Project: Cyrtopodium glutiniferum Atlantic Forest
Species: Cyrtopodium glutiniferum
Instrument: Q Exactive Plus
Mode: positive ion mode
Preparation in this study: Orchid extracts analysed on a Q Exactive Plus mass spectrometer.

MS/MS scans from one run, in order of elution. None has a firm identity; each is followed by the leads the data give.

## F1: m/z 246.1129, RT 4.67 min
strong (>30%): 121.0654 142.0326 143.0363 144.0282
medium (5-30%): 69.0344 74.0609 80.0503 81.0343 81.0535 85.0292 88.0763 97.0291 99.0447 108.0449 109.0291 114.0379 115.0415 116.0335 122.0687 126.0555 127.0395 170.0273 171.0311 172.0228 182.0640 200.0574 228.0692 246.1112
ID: Fragments with one fitting formula: 127.0395 C6H7O3+, 126.0555 C6H8NO2+, 121.0654 C8H9O+, 109.0291 C6H5O2+, 108.0449 C6H6NO+, 99.0447 C5H7O2+, 97.0291 C5H5O2+, 88.0763 C4H10NO+, 85.0292 C4H5O2+, 81.0343 C5H5O+, 80.0503 C5H6N+. No confident formula. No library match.

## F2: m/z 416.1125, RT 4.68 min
strong (>30%): 70.0659 [C4H8N+] 72.0815 [C4H10N+] 84.0450 [C4H6NO+] 84.0816 [C5H10N+] 85.0290 [C4H5O2+] 129.1027 [C6H13N2O+] 130.0504 [C5H8NO3+] 134.0970 [C9H12N+] 287.0702 [C11H15N2O5S+] 333.1455 399.1796
medium (5-30%): 69.0342 [C4H5O+] 81.0342 [C5H5O+] 86.0969 [C5H12N+] 107.0496 [C7H7O+] 112.0401 [C5H6NO2+] 127.0392 [C6H7O3+] 137.0598 [C8H9O2+] 145.0500 [C6H9O4+] 148.1128 [C10H14N+] 149.0061 [C8H5OS+] 167.0166 [C8H7O2S+] 184.0435 [C8H10NO2S+] 192.1025 [C11H14NO2+] 270.0432 363.1557 381.1666 416.1126 [C16H22N3O8S+ precursor]
ID: Tentatively Glut-bsq conjugate, NC(CCC(=O)NC(CSc1cc(O)ccc1O)C(=O)NCC(=O)O)C(=O)O or a related isomer (C16H21N3O8S, [M+H]+). Likely class: Carboxylic acids and derivatives. Estimated probability 0.50.
Structure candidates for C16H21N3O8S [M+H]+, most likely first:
- Glut-bsq conjugate, NC(CCC(=O)NC(CSc1cc(O)ccc1O)C(=O)NCC(=O)O)C(=O)O 0.37
- NC(CCC(=O)NC(CSc1ccc(O)c(O)c1)C(=O)NCC(=O)O)C(=O)O (in silico) 0.04
- something else 0.59

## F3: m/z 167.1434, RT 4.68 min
strong (>30%): 55.0551 [C4H7+] 67.0551 [C5H7+] 79.0550 [C6H7+ (loss of C5H12O)] 81.0707 [C6H9+ (loss of C5H10O)] 83.0499 [C5H7O+ (loss of C6H12)] 83.0611 83.0863 [C6H11+ (loss of C5H8O)] 93.0706 [C7H9+ (loss of C4H10O)] 107.0862 [C8H11+ (loss of C3H8O)] 109.1018 [C8H13+ (loss of C3H6O)] 111.0810 [C7H11O+ (loss of C4H8)] 121.0650 121.1019 [C9H13+ (loss of C2H6O)] 122.0608 125.0711 126.0555 149.0968 150.0551 167.1433 [C11H19O+ precursor]
medium (5-30%): 69.0344 [C4H5O+ (loss of C7H14)] 69.0707 [C5H9+ (loss of C6H10O)] 84.0452 97.0655 [C6H9O+ (loss of C5H10)] 107.0498 108.0448 125.0966 [C8H13O+ (loss of C3H6)] 140.0347 150.0910
ID: C11H19O+; most likely C11H18O as [M+H]+. No structure assigned. Estimated probability 0.74.

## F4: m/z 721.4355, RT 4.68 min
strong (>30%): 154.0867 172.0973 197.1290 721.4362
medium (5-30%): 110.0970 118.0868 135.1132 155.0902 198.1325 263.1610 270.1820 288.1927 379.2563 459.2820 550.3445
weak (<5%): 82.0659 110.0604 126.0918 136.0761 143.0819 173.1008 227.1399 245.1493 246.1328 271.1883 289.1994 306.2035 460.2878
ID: Fragments with one fitting formula: 172.0973 C8H14NO3+, 154.0867 C8H12NO2+, 135.1132 C5H15N2O2+, 126.0918 C7H12NO+, 118.0868 C5H12NO2+, 110.0970 C7H12N+. No confident formula. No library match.

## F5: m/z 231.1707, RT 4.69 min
strong (>30%): 86.0972 [C5H12N+]
medium (5-30%): 72.0816 [C4H10N+] 87.1004 97.0655 [C6H9O+] 126.0668 213.1393 231.1711 [C11H23N2O3+ precursor]
weak (<5%): 107.0498 118.0868 139.0756 185.1656 214.1434
ID: Tentatively ValylIsoleucine, CCC(C)C(NC(=O)C(N)C(C)C)C(=O)O or a related isomer (C11H22N2O3, [M+H]+). Likely class: Carboxylic acids and derivatives. Estimated probability 0.52.

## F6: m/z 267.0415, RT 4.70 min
strong (>30%): 105.0705 [C8H9+] 267.0419 [C9H12N2NaO4S+ precursor]
medium (5-30%): 74.0246 [C2H4NO2+] 79.0550 [C6H7+] 87.0447 [C4H7O2+] 89.0602 [C4H9O2+] 100.0399 [C4H6NO2+] 101.0240 [C4H5O3+] 106.0740 107.0497 [C7H7O+] 121.0652 [C8H9O+] 122.0687 122.0972 [C8H12N+] 133.0656 [C9H9O+] 136.0620 [C4H10NO4+] 137.0605 [C8H9O2+] 138.0551 [C7H8NO2+] 151.0757 151.0873 [C8H11N2O+] 164.0712 [C9H10NO2+] 168.1024 182.0453 [C8H8NO4+ (loss of CH4NNaS)] 193.0501 204.1023 222.1128 232.0979 250.1086 250.1449
ID: C9H12N2NaO4S+; most likely C9H12N2O4S as [M+Na]+. No structure assigned. Likely class: Carboxylic acids and derivatives. This ion alone may not settle the call. Estimated probability 0.88.

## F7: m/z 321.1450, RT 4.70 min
strong (>30%): 303.1351 [C16H19N2O4+ (loss of H2O)] 321.1452 [C16H21N2O5+ precursor]
medium (5-30%): 69.0344 [C4H5O+] 72.0452 [C3H6NO+] 81.0342 [C5H5O+] 85.0291 [C4H5O2+] 107.0497 [C7H7O+] 125.0603 [C7H9O2+] 127.0393 [C6H7O3+] 130.0658 [C9H8N+] 132.0814 [C9H10N+] 143.0708 [C7H11O3+] 144.0814 [C10H10N+] 156.0811 [C11H10N+] 158.0841 [C10H10N2+•] 159.0923 [C10H11N2+] 171.0922 [C11H11N2+] 183.0922 [C12H11N2+] 267.1137 [C16H15N2O2+ (loss of 3 H2O)] 285.1253 [C16H17N2O3+ (loss of 2 H2O)] 304.1408
weak (<5%): 70.0659 [C4H8N+] 84.0452 [C4H6NO+] 110.0718 118.0655 [C8H8N+] 131.0690 258.1131 286.1267
ID: Ion formula probably C16H21N2O5+. This scan alone may not settle the call. Estimated probability 0.89.

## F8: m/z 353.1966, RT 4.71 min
strong (>30%): 191.0821
medium (5-30%): 69.0344 [C4H5O+] 81.0342 [C5H5O+] 81.0705 [C6H9+] 84.0813 85.0292 [C4H5O2+] 87.0445 [C4H7O2+] 93.0705 [C7H9+] 97.0292 [C5H5O2+] 99.0447 [C5H7O2+] 103.0760 [C5H11O2+] 105.0188 [C3H5O4+] 107.0498 [C7H7O+] 107.0863 [C8H11+] 109.0290 [C6H5O2+] 127.0396 [C6H7O3+] 145.0500 [C6H9O4+] 149.1330 [C11H17+] 173.0713 192.0867 231.0499 248.1143 276.1339 353.2003 [C19H29O6+ precursor]
weak (<5%): 111.0810 121.1016 [C9H13+] 230.1030 336.1537
ID: The ion is C19H29O6+. This ion alone may not settle the call. Estimated probability 0.97.

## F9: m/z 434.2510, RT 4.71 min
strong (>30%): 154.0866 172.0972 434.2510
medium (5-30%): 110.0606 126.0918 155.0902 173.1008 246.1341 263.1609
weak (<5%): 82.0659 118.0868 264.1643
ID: Fragments with one fitting formula: 154.0866 C8H12NO2+, 126.0918 C7H12NO+, 110.0606 C6H8NO+. No confident formula. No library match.

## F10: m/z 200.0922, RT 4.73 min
strong (>30%): 67.0550 [C5H7+] 68.0503 [C4H6N+] 72.0817 [C4H10N+] 74.0972 75.1005 81.0706 [C6H9+] 84.0815 [C5H10N+] 95.0499 [C6H7O+] 95.0861 [C7H11+] 109.0655 [C7H9O+ (loss of C2H5NO3)] 109.1017 [C8H13+ (loss of CHNO4)] 110.0604 [C6H8NO+ (loss of C3H6O3)] 111.0450 [C6H7O2+ (loss of C3H7NO2)] 114.0556 [C5H8NO2+ (loss of C4H6O2)] 123.0558 126.0920 [C7H12NO+ (loss of C2H2O3)] 127.0399 [C6H7O3+ (loss of C3H7NO)] 137.0601 [C8H9O2+ (loss of CH5NO2)] 137.0963 140.0708 [C7H10NO2+ (loss of C2H4O2)] 144.0816 154.0864 [C8H12NO2+ (loss of CH2O2)] 154.1231 165.0915 169.0501 [C8H9O4+ (loss of CH5N)] 182.0802 182.1165 200.0919 [C9H14NO4+ precursor]
ID: The ion is C9H14NO4+. Estimated probability 0.92.

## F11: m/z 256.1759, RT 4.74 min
strong (>30%): 89.0605 [C4H9O2+] 133.0865 [C6H13O3+] 239.1498 [C10H23O6+ (loss of NH3)]
medium (5-30%): 70.0659 [C4H8N+] 83.0499 [C5H7O+] 84.0814 [C5H10N+] 85.0291 [C4H5O2+] 87.0449 [C4H7O2+] 90.0637 95.0498 [C6H7O+] 107.0498 [C7H7O+] 108.0815 [C7H10N+] 110.0607 [C6H8NO+] 124.0764 [C7H10NO+] 135.1002 136.0764 [C8H10NO+] 137.0600 [C8H9O2+] 138.0552 152.0707 170.0826 178.0866 192.1027 196.0977 210.0767 238.1078 240.0871 240.1540 242.1059
ID: Ion formula probably C10H26NO6+. Estimated probability 0.60.

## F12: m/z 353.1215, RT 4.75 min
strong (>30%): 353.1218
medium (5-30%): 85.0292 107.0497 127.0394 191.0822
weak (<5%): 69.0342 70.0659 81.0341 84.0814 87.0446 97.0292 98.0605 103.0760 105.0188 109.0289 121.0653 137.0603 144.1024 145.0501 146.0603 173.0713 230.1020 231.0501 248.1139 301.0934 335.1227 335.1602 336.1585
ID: Fragments with one fitting formula: 145.0501 C6H9O4+, 144.1024 C7H14NO2+, 137.0603 C8H9O2+, 127.0394 C6H7O3+, 121.0653 C8H9O+, 109.0289 C6H5O2+, 107.0497 C7H7O+, 105.0188 C3H5O4+, 103.0760 C5H11O2+, 98.0605 C5H8NO+, 97.0292 C5H5O2+, 87.0446 C4H7O2+, 85.0292 C4H5O2+, 84.0814 C5H10N+, 81.0341 C5H5O+, 70.0659 C4H8N+, 69.0342 C4H5O+. No confident formula. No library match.

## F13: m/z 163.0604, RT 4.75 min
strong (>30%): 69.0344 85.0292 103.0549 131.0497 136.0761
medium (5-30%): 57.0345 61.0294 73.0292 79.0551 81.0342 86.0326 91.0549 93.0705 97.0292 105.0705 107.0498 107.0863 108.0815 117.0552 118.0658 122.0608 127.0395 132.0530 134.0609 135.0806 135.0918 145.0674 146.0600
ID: The ion is C6H11O5+.

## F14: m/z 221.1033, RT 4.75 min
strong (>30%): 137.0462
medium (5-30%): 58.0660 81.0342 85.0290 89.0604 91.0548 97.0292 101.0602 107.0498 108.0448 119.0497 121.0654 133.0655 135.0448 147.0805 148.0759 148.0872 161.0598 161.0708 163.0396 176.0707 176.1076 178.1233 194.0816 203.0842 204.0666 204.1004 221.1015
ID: Fragments with one fitting formula: 137.0462 C5H5N4O+, 108.0448 C6H6NO+, 101.0602 C5H9O2+, 89.0604 C4H9O2+, 85.0290 C4H5O2+. Candidate ion formulas, none certain: C10H13N4O2+, score 0.08. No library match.

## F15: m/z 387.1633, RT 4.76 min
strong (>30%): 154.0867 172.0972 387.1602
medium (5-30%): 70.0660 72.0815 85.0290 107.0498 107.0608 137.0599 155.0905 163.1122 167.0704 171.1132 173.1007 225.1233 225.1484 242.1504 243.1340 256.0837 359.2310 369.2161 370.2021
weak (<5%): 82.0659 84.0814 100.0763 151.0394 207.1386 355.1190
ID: Fragments with one fitting formula: 172.0972 C8H14NO3+, 171.1132 C8H15N2O2+, 163.1122 C11H15O+, 154.0867 C8H12NO2+, 107.0608 C6H7N2+, 107.0498 C7H7O+, 85.0290 C4H5O2+, 72.0815 C4H10N+, 70.0660 C4H8N+. Candidate ion formulas, none certain: C14H23N6O7+, score 0.11. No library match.

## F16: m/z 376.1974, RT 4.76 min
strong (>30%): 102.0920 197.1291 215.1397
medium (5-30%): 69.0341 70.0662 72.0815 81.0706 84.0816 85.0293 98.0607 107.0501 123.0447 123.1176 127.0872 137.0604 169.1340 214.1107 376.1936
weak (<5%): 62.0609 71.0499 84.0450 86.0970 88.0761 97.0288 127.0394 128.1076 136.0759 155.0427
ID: Fragments with one fitting formula: 169.1340 C9H17N2O+, 137.0604 C8H9O2+, 127.0872 C6H11N2O+, 123.1176 C9H15+, 123.0447 C7H7O2+, 107.0501 C7H7O+, 102.0920 C5H12NO+, 98.0607 C5H8NO+, 85.0293 C4H5O2+, 84.0816 C5H10N+, 81.0706 C6H9+, 72.0815 C4H10N+, 69.0341 C4H5O+. No confident formula. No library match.

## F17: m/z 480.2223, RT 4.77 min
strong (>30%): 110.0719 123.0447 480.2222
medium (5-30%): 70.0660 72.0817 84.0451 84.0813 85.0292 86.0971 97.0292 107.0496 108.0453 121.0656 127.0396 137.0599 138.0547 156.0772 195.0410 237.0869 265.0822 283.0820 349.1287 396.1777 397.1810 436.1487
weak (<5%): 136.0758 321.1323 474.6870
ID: Fragments with one fitting formula: 156.0772 C6H10N3O2+, 127.0396 C6H7O3+, 123.0447 C7H7O2+, 121.0656 C8H9O+, 110.0719 C5H8N3+, 108.0453 C6H6NO+, 107.0496 C7H7O+, 97.0292 C5H5O2+, 86.0971 C5H12N+, 85.0292 C4H5O2+, 84.0813 C5H10N+, 84.0451 C4H6NO+. No confident formula. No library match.

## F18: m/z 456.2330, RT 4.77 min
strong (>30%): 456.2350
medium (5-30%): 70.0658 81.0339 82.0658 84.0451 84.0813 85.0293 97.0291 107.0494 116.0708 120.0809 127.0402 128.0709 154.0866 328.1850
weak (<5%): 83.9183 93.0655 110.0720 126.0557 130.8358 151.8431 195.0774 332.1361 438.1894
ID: Fragments with one fitting formula: 128.0709 C6H10NO2+, 126.0557 C6H8NO2+, 116.0708 C5H10NO2+, 110.0720 C5H8N3+, 107.0494 C7H7O+, 97.0291 C5H5O2+, 85.0293 C4H5O2+, 84.0813 C5H10N+, 84.0451 C4H6NO+, 82.0658 C5H8N+, 81.0339 C5H5O+, 70.0658 C4H8N+. No confident formula. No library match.

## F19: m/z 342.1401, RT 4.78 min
strong (>30%): 85.0292 [C4H5O2+] 121.0654 [C8H9O+] 127.0396 [C6H7O3+] 145.0501 [C6H9O4+] 163.0605 [C6H11O5+] 324.1457
medium (5-30%): 61.0293 [C2H5O2+] 69.0344 [C4H5O+] 70.0660 73.0291 [C3H5O2+] 81.0341 [C5H5O+] 91.0398 [C3H7O3+] 93.0703 [C7H9+] 95.0497 [C6H7O+] 97.0292 [C5H5O2+] 100.0397 107.0495 [C7H7O+] 109.0289 [C6H5O2+] 122.0686 126.0555 127.0759 [C7H11O2+] 128.0346 146.0443 164.0632 181.0502 [C9H9O4+] 306.1345 325.1136 325.1463
ID: Ion formula probably C12H24NO10+. Estimated probability 0.79.
